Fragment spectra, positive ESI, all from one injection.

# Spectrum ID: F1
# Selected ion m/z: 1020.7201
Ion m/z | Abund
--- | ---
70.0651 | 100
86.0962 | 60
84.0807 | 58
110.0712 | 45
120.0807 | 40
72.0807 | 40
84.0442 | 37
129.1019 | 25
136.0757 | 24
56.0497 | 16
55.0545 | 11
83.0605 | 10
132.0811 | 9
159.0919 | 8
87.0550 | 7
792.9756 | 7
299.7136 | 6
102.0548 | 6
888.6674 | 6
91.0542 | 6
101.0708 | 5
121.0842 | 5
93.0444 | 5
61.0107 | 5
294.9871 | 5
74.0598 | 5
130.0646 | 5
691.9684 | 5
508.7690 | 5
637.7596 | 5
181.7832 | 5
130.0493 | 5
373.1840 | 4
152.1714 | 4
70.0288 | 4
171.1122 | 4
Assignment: By mass alone: 159.0919 C10H11N2+, 136.0757 C8H10NO+, 132.0811 C9H10N+, 129.1019 C6H13N2O+, 120.0807 C8H10N+, 110.0712 C5H8N3+, 102.0548 C4H8NO2+, 101.0708 C4H9N2O+, 93.0444 C5H5N2+, 91.0542 C7H7+, 87.0550 C3H7N2O+, 86.0962 C5H12N+, 84.0807 C5H10N+, 84.0442 C4H6NO+, 83.0605 C4H7N2+, 74.0598 C3H8NO+, 72.0807 C4H10N+, 70.0651 C4H8N+, 56.0497 C3H6N+, 55.0545 C4H7+. Commonly read as 136.0757 (tyrosine immonium), 120.0807 (phenylalanine immonium), 110.0712 (histidine immonium), though other structures fit. It comes off at 5.1 min.

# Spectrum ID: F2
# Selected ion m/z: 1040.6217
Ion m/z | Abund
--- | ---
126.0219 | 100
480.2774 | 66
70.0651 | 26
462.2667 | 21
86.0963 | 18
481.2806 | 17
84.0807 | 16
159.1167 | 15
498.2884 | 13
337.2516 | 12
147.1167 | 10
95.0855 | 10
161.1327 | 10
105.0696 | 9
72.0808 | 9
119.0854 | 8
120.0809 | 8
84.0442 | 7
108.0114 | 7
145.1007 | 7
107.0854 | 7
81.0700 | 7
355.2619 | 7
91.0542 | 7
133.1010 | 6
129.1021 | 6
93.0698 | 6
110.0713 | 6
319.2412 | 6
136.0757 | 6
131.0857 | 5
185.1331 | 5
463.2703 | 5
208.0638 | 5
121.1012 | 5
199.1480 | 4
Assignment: Ion formula probably C54H94N3O12S2+. Another ion of the same compound would help confirm this. It comes off at 5.1 min.
Fragment ions: 480.2774 C26H42NO5S+; 355.2619 C24H35O2+; 208.0638 C7H14NO4S+; 199.1480 C15H19+; 185.1331 C14H17+; 161.1327 C12H17+; 159.1167 C12H15+; 147.1167 C11H15+; 145.1007 C11H13+; 136.0757 C8H10NO+; 133.1010 C10H13+; 131.0857 C10H11+; 129.1021 C6H13N2O+; 126.0219 C2H8NO3S+; 121.1012 C9H13+; 120.0809 C8H10N+; 119.0854 C9H11+; 110.0713 C5H8N3+; 108.0114 C2H6NO2S+; 107.0854 C8H11+; 105.0696 C8H9+; 95.0855 C7H11+; 93.0698 C7H9+; 91.0542 C7H7+; 86.0963 C5H12N+; 84.0807 C5H10N+; 84.0442 C4H6NO+; 81.0700 C6H9+; 72.0808 C4H10N+; 70.0651 C4H8N+

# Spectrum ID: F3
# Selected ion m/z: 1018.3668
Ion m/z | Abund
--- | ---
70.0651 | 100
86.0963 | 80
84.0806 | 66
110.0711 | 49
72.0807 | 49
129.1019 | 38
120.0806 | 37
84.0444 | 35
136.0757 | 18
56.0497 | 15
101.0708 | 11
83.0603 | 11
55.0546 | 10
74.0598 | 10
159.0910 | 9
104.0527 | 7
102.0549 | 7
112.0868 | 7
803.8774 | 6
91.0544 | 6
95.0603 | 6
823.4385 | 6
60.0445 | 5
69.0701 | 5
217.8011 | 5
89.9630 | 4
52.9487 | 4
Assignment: By mass alone: 159.0910 C10H11N2+, 136.0757 C8H10NO+, 129.1019 C6H13N2O+, 120.0806 C8H10N+, 112.0868 C5H10N3+, 110.0711 C5H8N3+, 102.0549 C4H8NO2+, 101.0708 C4H9N2O+, 95.0603 C5H7N2+, 91.0544 C7H7+, 86.0963 C5H12N+, 84.0806 C5H10N+, 84.0444 C4H6NO+, 83.0603 C4H7N2+, 74.0598 C3H8NO+, 72.0807 C4H10N+, 70.0651 C4H8N+, 69.0701 C5H9+, 60.0445 C2H6NO+, 56.0497 C3H6N+, 55.0546 C4H7+. Commonly read as 136.0757 (tyrosine immonium), 120.0806 (phenylalanine immonium), 110.0711 (histidine immonium), though other structures fit. It comes off at 5.1 min.

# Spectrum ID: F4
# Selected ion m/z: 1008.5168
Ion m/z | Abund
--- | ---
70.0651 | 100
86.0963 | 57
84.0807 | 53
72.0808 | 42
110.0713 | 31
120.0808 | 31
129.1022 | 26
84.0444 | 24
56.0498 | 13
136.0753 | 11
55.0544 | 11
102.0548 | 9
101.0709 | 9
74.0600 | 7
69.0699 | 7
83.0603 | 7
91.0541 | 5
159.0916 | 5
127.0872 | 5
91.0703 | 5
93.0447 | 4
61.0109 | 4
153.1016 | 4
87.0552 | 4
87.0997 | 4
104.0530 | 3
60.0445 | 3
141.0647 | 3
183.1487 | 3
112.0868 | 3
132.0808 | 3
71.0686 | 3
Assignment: By mass alone: 136.0753 C8H10NO+, 129.1022 C6H13N2O+, 120.0808 C8H10N+, 110.0713 C5H8N3+, 102.0548 C4H8NO2+, 101.0709 C4H9N2O+, 91.0541 C7H7+, 86.0963 C5H12N+, 84.0807 C5H10N+, 84.0444 C4H6NO+, 83.0603 C4H7N2+, 74.0600 C3H8NO+, 72.0808 C4H10N+, 70.0651 C4H8N+, 69.0699 C5H9+, 56.0498 C3H6N+, 55.0544 C4H7+. Commonly read as 120.0808 (phenylalanine immonium), 110.0713 (histidine immonium), 86.0963 (leucine or isoleucine immonium), though other structures fit. It comes off at 5.1 min.

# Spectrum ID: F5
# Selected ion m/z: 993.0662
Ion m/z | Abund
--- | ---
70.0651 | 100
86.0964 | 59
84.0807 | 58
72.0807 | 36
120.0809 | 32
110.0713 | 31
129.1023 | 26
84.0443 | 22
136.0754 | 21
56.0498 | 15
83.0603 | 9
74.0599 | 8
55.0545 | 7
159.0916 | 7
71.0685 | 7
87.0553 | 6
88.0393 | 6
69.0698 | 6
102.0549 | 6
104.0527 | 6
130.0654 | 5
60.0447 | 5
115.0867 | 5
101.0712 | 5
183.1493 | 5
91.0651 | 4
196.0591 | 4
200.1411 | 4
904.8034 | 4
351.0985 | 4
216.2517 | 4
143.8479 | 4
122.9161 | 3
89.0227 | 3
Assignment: By mass alone: 159.0916 C10H11N2+, 136.0754 C8H10NO+, 130.0654 C9H8N+, 129.1023 C6H13N2O+, 120.0809 C8H10N+, 115.0867 C5H11N2O+, 110.0713 C5H8N3+, 102.0549 C4H8NO2+, 101.0712 C4H9N2O+, 88.0393 C3H6NO2+, 87.0553 C3H7N2O+, 86.0964 C5H12N+, 84.0807 C5H10N+, 84.0443 C4H6NO+, 83.0603 C4H7N2+, 74.0599 C3H8NO+, 72.0807 C4H10N+, 70.0651 C4H8N+, 69.0698 C5H9+, 60.0447 C2H6NO+, 56.0498 C3H6N+, 55.0545 C4H7+. Commonly read as 136.0754 (tyrosine immonium), 120.0809 (phenylalanine immonium), 110.0713 (histidine immonium), though other structures fit. It comes off at 5.1 min.

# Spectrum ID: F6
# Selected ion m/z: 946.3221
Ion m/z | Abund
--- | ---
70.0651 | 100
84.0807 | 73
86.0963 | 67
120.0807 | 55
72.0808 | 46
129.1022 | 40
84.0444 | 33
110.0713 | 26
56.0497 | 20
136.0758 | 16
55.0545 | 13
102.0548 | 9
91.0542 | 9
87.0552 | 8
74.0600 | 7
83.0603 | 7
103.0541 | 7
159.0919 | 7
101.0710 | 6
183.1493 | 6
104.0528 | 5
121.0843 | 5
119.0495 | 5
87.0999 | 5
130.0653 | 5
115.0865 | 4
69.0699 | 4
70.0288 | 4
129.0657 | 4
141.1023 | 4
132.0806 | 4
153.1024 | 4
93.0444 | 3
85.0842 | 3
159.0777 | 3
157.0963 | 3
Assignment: By mass alone: 159.0919 C10H11N2+, 136.0758 C8H10NO+, 129.1022 C6H13N2O+, 120.0807 C8H10N+, 110.0713 C5H8N3+, 103.0541 C8H7+, 102.0548 C4H8NO2+, 101.0710 C4H9N2O+, 91.0542 C7H7+, 87.0552 C3H7N2O+, 86.0963 C5H12N+, 84.0807 C5H10N+, 84.0444 C4H6NO+, 83.0603 C4H7N2+, 74.0600 C3H8NO+, 72.0808 C4H10N+, 70.0651 C4H8N+, 56.0497 C3H6N+, 55.0545 C4H7+. Commonly read as 136.0758 (tyrosine immonium), 120.0807 (phenylalanine immonium), 110.0713 (histidine immonium), though other structures fit. It comes off at 5.1 min.

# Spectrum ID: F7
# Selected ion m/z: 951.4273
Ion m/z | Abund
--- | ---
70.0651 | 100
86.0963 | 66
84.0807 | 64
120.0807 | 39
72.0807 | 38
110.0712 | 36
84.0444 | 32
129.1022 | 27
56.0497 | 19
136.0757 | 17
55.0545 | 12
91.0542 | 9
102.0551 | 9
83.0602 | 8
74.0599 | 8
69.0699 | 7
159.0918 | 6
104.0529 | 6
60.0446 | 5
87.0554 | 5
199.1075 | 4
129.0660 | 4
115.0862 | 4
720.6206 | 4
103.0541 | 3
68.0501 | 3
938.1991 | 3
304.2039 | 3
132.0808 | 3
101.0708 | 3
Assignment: By mass alone: 159.0918 C10H11N2+, 136.0757 C8H10NO+, 129.1022 C6H13N2O+, 120.0807 C8H10N+, 110.0712 C5H8N3+, 102.0551 C4H8NO2+, 91.0542 C7H7+, 86.0963 C5H12N+, 84.0807 C5H10N+, 84.0444 C4H6NO+, 83.0602 C4H7N2+, 74.0599 C3H8NO+, 72.0807 C4H10N+, 70.0651 C4H8N+, 69.0699 C5H9+, 60.0446 C2H6NO+, 56.0497 C3H6N+, 55.0545 C4H7+. Commonly read as 136.0757 (tyrosine immonium), 120.0807 (phenylalanine immonium), 110.0712 (histidine immonium), though other structures fit. It comes off at 5.2 min.

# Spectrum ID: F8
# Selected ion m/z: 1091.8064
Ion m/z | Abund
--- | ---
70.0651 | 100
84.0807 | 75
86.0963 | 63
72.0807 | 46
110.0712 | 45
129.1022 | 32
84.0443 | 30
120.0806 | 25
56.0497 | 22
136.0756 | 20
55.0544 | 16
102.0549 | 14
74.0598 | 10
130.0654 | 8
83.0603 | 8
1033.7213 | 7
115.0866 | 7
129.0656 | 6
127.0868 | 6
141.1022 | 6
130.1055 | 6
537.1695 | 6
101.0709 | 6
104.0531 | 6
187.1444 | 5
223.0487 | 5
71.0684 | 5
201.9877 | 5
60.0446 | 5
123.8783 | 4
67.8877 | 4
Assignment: By mass alone: 141.1022 C7H13N2O+, 136.0756 C8H10NO+, 130.0654 C9H8N+, 129.1022 C6H13N2O+, 129.0656 C5H9N2O2+, 127.0868 C6H11N2O+, 120.0806 C8H10N+, 115.0866 C5H11N2O+, 110.0712 C5H8N3+, 102.0549 C4H8NO2+, 101.0709 C4H9N2O+, 86.0963 C5H12N+, 84.0807 C5H10N+, 84.0443 C4H6NO+, 83.0603 C4H7N2+, 74.0598 C3H8NO+, 72.0807 C4H10N+, 70.0651 C4H8N+, 56.0497 C3H6N+, 55.0544 C4H7+. Commonly read as 136.0756 (tyrosine immonium), 120.0806 (phenylalanine immonium), 110.0712 (histidine immonium), though other structures fit. It comes off at 5.2 min.

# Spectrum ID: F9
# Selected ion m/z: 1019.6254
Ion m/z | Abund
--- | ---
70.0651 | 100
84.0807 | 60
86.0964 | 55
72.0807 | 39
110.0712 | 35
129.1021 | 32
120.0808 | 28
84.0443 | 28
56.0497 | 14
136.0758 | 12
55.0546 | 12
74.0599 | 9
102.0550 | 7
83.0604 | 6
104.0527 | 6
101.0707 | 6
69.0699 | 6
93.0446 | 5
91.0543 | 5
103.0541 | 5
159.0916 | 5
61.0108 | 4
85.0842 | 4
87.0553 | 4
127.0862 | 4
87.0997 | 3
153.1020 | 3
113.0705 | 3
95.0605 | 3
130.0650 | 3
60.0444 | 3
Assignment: By mass alone: 136.0758 C8H10NO+, 129.1021 C6H13N2O+, 120.0808 C8H10N+, 110.0712 C5H8N3+, 103.0541 C8H7+, 102.0550 C4H8NO2+, 101.0707 C4H9N2O+, 93.0446 C5H5N2+, 91.0543 C7H7+, 86.0964 C5H12N+, 84.0807 C5H10N+, 84.0443 C4H6NO+, 83.0604 C4H7N2+, 74.0599 C3H8NO+, 72.0807 C4H10N+, 70.0651 C4H8N+, 69.0699 C5H9+, 56.0497 C3H6N+, 55.0546 C4H7+. Commonly read as 120.0808 (phenylalanine immonium), 110.0712 (histidine immonium), 86.0964 (leucine or isoleucine immonium), though other structures fit. It comes off at 5.2 min.

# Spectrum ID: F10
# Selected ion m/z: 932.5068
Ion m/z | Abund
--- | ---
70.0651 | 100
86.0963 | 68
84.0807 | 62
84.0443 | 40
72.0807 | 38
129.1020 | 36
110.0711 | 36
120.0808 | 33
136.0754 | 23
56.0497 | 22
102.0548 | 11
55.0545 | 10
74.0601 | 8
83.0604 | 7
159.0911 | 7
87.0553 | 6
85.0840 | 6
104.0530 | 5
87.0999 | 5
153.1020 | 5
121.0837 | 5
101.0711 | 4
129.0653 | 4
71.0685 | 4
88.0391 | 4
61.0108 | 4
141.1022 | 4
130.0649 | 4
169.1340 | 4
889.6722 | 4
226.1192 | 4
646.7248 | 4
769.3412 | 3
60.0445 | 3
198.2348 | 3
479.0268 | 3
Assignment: By mass alone: 159.0911 C10H11N2+, 136.0754 C8H10NO+, 129.1020 C6H13N2O+, 120.0808 C8H10N+, 110.0711 C5H8N3+, 102.0548 C4H8NO2+, 87.0553 C3H7N2O+, 86.0963 C5H12N+, 84.0807 C5H10N+, 84.0443 C4H6NO+, 83.0604 C4H7N2+, 74.0601 C3H8NO+, 72.0807 C4H10N+, 70.0651 C4H8N+, 56.0497 C3H6N+, 55.0545 C4H7+. Commonly read as 136.0754 (tyrosine immonium), 120.0808 (phenylalanine immonium), 110.0711 (histidine immonium), though other structures fit. It comes off at 5.2 min.

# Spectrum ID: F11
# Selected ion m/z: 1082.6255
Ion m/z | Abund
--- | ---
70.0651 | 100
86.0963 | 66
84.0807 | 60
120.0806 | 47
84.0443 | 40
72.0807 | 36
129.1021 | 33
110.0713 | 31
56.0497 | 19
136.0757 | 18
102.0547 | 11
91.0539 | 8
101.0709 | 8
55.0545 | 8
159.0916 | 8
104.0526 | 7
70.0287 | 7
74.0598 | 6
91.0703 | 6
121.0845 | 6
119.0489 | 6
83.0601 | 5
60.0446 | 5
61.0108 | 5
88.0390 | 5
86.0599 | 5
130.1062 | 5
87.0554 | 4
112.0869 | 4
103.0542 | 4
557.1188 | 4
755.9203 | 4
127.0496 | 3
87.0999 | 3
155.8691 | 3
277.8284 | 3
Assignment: By mass alone: 159.0916 C10H11N2+, 136.0757 C8H10NO+, 129.1021 C6H13N2O+, 120.0806 C8H10N+, 110.0713 C5H8N3+, 102.0547 C4H8NO2+, 101.0709 C4H9N2O+, 91.0539 C7H7+, 86.0963 C5H12N+, 84.0807 C5H10N+, 84.0443 C4H6NO+, 83.0601 C4H7N2+, 74.0598 C3H8NO+, 72.0807 C4H10N+, 70.0651 C4H8N+, 70.0287 C3H4NO+, 56.0497 C3H6N+, 55.0545 C4H7+. Commonly read as 136.0757 (tyrosine immonium), 120.0806 (phenylalanine immonium), 110.0713 (histidine immonium), though other structures fit. It comes off at 5.2 min.

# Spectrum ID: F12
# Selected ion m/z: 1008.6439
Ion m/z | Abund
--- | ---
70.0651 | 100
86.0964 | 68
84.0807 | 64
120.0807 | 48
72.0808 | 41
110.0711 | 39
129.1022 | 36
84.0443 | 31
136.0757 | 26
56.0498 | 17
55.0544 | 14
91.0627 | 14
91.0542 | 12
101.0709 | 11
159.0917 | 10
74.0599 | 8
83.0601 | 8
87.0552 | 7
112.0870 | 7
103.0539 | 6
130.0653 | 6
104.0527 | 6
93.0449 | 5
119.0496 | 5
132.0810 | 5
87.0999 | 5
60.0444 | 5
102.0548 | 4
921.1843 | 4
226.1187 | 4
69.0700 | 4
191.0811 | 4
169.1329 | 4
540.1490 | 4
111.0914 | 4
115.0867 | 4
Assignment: By mass alone: 159.0917 C10H11N2+, 136.0757 C8H10NO+, 130.0653 C9H8N+, 129.1022 C6H13N2O+, 120.0807 C8H10N+, 112.0870 C5H10N3+, 110.0711 C5H8N3+, 103.0539 C8H7+, 101.0709 C4H9N2O+, 93.0449 C5H5N2+, 91.0542 C7H7+, 87.0552 C3H7N2O+, 86.0964 C5H12N+, 84.0807 C5H10N+, 84.0443 C4H6NO+, 83.0601 C4H7N2+, 74.0599 C3H8NO+, 72.0808 C4H10N+, 70.0651 C4H8N+, 56.0498 C3H6N+, 55.0544 C4H7+. Commonly read as 136.0757 (tyrosine immonium), 120.0807 (phenylalanine immonium), 110.0711 (histidine immonium), though other structures fit. It comes off at 5.2 min.

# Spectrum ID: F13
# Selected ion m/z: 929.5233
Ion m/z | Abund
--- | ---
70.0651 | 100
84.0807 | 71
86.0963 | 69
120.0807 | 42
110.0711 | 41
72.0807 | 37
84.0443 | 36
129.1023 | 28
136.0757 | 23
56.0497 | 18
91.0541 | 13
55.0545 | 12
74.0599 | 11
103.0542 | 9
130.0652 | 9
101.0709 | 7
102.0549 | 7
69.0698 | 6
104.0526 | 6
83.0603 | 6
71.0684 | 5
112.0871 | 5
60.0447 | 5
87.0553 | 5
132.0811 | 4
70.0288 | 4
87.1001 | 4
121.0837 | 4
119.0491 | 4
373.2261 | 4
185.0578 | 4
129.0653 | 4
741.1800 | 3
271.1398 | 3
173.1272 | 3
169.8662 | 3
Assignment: By mass alone: 136.0757 C8H10NO+, 130.0652 C9H8N+, 129.1023 C6H13N2O+, 120.0807 C8H10N+, 112.0871 C5H10N3+, 110.0711 C5H8N3+, 103.0542 C8H7+, 102.0549 C4H8NO2+, 101.0709 C4H9N2O+, 91.0541 C7H7+, 86.0963 C5H12N+, 84.0807 C5H10N+, 84.0443 C4H6NO+, 83.0603 C4H7N2+, 74.0599 C3H8NO+, 72.0807 C4H10N+, 70.0651 C4H8N+, 69.0698 C5H9+, 60.0447 C2H6NO+, 56.0497 C3H6N+, 55.0545 C4H7+. Commonly read as 136.0757 (tyrosine immonium), 120.0807 (phenylalanine immonium), 110.0711 (histidine immonium), though other structures fit. It comes off at 5.3 min.

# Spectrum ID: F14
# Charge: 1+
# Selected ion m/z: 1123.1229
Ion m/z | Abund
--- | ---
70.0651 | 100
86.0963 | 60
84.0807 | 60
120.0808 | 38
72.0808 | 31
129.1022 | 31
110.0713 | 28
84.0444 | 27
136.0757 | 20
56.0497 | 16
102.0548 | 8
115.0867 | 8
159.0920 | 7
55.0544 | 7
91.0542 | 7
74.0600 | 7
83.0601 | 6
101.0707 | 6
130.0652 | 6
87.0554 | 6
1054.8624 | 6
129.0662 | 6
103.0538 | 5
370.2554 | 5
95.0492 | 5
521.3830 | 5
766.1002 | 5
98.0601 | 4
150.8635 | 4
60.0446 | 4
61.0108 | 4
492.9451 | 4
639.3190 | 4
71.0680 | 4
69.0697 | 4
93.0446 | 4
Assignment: By mass alone: 159.0920 C10H11N2+, 136.0757 C8H10NO+, 130.0652 C9H8N+, 129.1022 C6H13N2O+, 129.0662 C5H9N2O2+, 120.0808 C8H10N+, 115.0867 C5H11N2O+, 110.0713 C5H8N3+, 103.0538 C8H7+, 102.0548 C4H8NO2+, 101.0707 C4H9N2O+, 91.0542 C7H7+, 87.0554 C3H7N2O+, 86.0963 C5H12N+, 84.0807 C5H10N+, 84.0444 C4H6NO+, 83.0601 C4H7N2+, 74.0600 C3H8NO+, 72.0808 C4H10N+, 70.0651 C4H8N+, 56.0497 C3H6N+, 55.0544 C4H7+. Commonly read as 136.0757 (tyrosine immonium), 120.0808 (phenylalanine immonium), 110.0713 (histidine immonium), though other structures fit. It comes off at 5.3 min.

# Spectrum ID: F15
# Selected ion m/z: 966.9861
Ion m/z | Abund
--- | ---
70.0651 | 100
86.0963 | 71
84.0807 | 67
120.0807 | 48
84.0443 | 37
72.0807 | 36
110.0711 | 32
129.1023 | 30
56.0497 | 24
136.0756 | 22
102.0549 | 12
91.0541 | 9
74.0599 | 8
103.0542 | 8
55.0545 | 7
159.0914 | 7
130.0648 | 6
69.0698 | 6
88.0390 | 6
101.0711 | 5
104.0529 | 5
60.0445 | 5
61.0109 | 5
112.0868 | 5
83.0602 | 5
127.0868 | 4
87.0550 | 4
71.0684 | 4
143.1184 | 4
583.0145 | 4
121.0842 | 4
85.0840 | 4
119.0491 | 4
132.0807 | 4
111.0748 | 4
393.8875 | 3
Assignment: By mass alone: 159.0914 C10H11N2+, 136.0756 C8H10NO+, 130.0648 C9H8N+, 129.1023 C6H13N2O+, 120.0807 C8H10N+, 110.0711 C5H8N3+, 103.0542 C8H7+, 102.0549 C4H8NO2+, 101.0711 C4H9N2O+, 91.0541 C7H7+, 88.0390 C3H6NO2+, 86.0963 C5H12N+, 84.0807 C5H10N+, 84.0443 C4H6NO+, 74.0599 C3H8NO+, 72.0807 C4H10N+, 70.0651 C4H8N+, 69.0698 C5H9+, 60.0445 C2H6NO+, 56.0497 C3H6N+, 55.0545 C4H7+. Commonly read as 136.0756 (tyrosine immonium), 120.0807 (phenylalanine immonium), 110.0711 (histidine immonium), though other structures fit. It comes off at 5.3 min.

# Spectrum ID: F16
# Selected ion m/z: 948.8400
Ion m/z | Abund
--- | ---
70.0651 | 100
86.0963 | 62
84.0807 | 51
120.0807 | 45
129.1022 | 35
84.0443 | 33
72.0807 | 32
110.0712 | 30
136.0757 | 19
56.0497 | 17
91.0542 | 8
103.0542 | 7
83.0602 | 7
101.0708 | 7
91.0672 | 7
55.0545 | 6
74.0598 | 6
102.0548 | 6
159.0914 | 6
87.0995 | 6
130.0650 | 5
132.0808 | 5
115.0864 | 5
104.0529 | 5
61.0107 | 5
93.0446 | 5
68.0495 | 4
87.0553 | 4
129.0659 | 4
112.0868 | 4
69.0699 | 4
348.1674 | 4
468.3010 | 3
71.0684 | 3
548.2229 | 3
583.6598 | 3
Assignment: By mass alone: 159.0914 C10H11N2+, 136.0757 C8H10NO+, 132.0808 C9H10N+, 130.0650 C9H8N+, 129.1022 C6H13N2O+, 120.0807 C8H10N+, 110.0712 C5H8N3+, 103.0542 C8H7+, 102.0548 C4H8NO2+, 101.0708 C4H9N2O+, 91.0542 C7H7+, 86.0963 C5H12N+, 84.0807 C5H10N+, 84.0443 C4H6NO+, 83.0602 C4H7N2+, 74.0598 C3H8NO+, 72.0807 C4H10N+, 70.0651 C4H8N+, 56.0497 C3H6N+, 55.0545 C4H7+. Commonly read as 136.0757 (tyrosine immonium), 120.0807 (phenylalanine immonium), 110.0712 (histidine immonium), though other structures fit. It comes off at 5.3 min.

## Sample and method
Sample origin: Mus musculus
Mass spectrometer: Q Exactive
Extract: 70% methanol
Material: ileum
Project: BAAT knockout mouse metabolome
Keywords: Mouse, bile acid, BAAT
Repository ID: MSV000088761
